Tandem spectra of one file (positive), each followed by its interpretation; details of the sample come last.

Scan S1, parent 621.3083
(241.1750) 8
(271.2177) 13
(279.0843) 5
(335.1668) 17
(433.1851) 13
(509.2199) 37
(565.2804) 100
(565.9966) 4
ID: Ion formula C33H51O7P2+; adduct and structure open. A better scan would help confirm this. Eluted at 56.0 min.

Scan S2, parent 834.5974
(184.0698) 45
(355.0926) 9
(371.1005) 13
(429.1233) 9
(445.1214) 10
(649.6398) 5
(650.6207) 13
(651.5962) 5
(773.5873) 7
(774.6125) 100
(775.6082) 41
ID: Likely formula C48H84NO8P ([M+H]+, ion C48H85NO8P+). Estimated probability 0.80. Eluted at 56.3 min.
Peak assignments: 355.0926 C16H20O7P+; 773.5873 C47H82O6P+ loss of CH3NO2

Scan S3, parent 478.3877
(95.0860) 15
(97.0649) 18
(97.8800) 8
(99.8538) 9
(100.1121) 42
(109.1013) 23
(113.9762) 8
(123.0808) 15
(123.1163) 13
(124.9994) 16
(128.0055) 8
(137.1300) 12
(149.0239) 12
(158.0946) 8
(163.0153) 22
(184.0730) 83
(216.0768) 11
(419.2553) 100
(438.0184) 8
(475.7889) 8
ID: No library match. No formula scored well. By mass alone: 123.1163 C9H15+, 123.0808 C8H11O+, 109.1013 C8H13+, 100.1121 C6H14N+, 97.0649 C6H9O+, 95.0860 C7H11+. Eluted at 56.8 min.

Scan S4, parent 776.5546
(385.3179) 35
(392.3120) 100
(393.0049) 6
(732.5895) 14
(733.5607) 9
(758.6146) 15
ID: Ion formula C45H79NO7P+; adduct and structure open. A better scan would help confirm this. Eluted at 57.5 min.

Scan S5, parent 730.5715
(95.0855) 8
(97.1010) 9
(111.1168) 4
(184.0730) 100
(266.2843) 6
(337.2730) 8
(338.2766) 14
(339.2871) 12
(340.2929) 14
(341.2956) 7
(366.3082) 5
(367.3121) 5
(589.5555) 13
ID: Ion formula probably C41H81NO7P+. Likely class: Glycerophospholipids. A better scan would help confirm this. Estimated probability 0.82. Eluted at 58.5 min.
Peak assignments: 95.0855 C7H11+; 97.1010 C7H13+; 111.1168 C8H15+; 184.0730 C5H15NO4P+; 266.2843 C18H36N+; 337.2730 C21H37O3+; 589.5555 C39H73O3+ loss of C2H8NO4P

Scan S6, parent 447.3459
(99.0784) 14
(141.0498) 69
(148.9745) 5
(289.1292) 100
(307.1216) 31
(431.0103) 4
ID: Ion formula probably C28H47O4+. Some main peaks are unassigned, so the spectrum may be mixed. Eluted at 58.6 min.

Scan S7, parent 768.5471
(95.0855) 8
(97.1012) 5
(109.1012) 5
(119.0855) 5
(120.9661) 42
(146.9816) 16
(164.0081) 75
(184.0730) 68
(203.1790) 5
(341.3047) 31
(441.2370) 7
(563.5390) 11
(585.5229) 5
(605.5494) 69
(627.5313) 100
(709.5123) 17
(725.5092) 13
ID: Ion formula probably C41H80NNaO8P+. The call may need more than this one scan. Estimated probability 0.60. Eluted at 58.6 min.
Peak assignments: 95.0855 C7H11+; 97.1012 C7H13+; 109.1012 C8H13+; 119.0855 C9H11+; 146.9816 C2H5NaO4P+; 164.0081 C2H8NNaO4P+; 203.1790 C15H23+; 341.3047 C21H41O3+; 441.2370 C21H39NaO6P+; 627.5313 C39H72NaO4+ loss of C2H8NO4P; 709.5123 C39H75NaO7P+ loss of C2H5NO; 725.5092 C39H75NaO8P+ loss of C2H5N

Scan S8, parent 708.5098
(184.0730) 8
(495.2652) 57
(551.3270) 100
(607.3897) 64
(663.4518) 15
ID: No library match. Tentative formulas, best first: C44H71NO4P+ (96% of fragment height). Losses from the precursor: C2H7N to 663.4518. Eluted at 59.4 min.

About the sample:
Source: Mus musculus
Acquired on: LTQ Orbitrap Velos Pro
Study design: Lipidomics of mouse lung after infection with wild-type or mutant H7N9 influenza virus, compared with mock inoculation. Lungs were collected at 1, 2, 4 and 7 days after infection with about 5 biological replicates per group.
Preparation in this study: Lung homogenized in ammonium bicarbonate; MPLEx chloroform/methanol extraction, lipid (organic) phase analysed by LC-MS/MS on LTQ Orbitrap Velos Pro, positive mode.
This injection: time: 1 days; material: lung; method: lipidomics LC-MS/MS positive mode, LTQ Orbitrap Velos Pro
Title: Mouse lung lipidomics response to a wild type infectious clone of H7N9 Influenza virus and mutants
Tags: omics, lipidomics, H7N9
Repository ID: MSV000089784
